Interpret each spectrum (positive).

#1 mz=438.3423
89.0599 100 C4H9O2+
59.0498 61 C3H7O+
85.1015 49 C6H13+
71.0861 47 C5H11+
87.0442 46 C4H7O2+
57.0706 37 C4H9+
253.1652 32 C11H25O6+ (loss of C11H23NO)
393.3220 29 C21H45O6+ (loss of CH3NO)
133.0861 29
438.3363 25
177.1126 19 C8H17O4+
117.0911 14 C6H13O2+
73.0290 13 C3H5O2+
141.1634 11 C10H21+
421.3541 10
281.1603 10 C12H25O7+ (loss of C10H23N)
239.1497 10 C10H23O6+ (loss of C12H25NO)
195.1229 9 C8H19O5+
Ion C22H48NO7+, likely [M+NH4]+ of C22H44O7; structure open. Retention 862 s. Energy setting: 30.

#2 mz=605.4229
605.4238 100 precursor
59.0498 18 C3H7O+
89.0599 5 C4H9O2+
117.0911 4 C6H13O2+
165.0907 4 C10H13O2+
87.0441 4 C4H7O2+
57.0340 3 C3H5O+
175.1329 3 C9H19O3+
133.0861 2
115.0755 2 C6H11O2+
193.0486 1
101.0597 1 C5H9O2+
110.0365 1
157.1217 1 C9H17O2+
99.0802 1 C6H11O+
227.9491 1
531.1812 1
123.8426 1
Tentative composition C30H62NaO10+. Retention 861 s. Energy setting: 30.
Ranked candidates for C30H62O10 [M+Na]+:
  0.09 CC(O)COC(C)COC(C)COC(C)COC(C)COC(C)COC(C)COC(C)COC(C)COC(C)C (in silico)
  0.03 CCCOC(C)COC(C)COC(C)COC(C)COC(C)COC(C)COC(C)COC(C)COC(C)CO (in silico)
  0.88 none of these

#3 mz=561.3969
561.3983 100 precursor
59.0498 4 C3H7O+
89.0599 1 C4H9O2+
87.0442 1 C4H7O2+
133.0860 1
115.0755 1 C6H11O2+
57.0342 1 C3H5O+
117.0907 1 C6H13O2+
[M+Na]+ of C28H58O9; a weak lead is CCCCCCCCCCOCC(C)OCC(C)OCCOCCOCCOCCOCCOCCO or something close to it. Another ion of the same compound would help confirm this. Retention 862 s. Energy setting: 30.

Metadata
Instrument: Thermo Scientific Q Exactive Plus
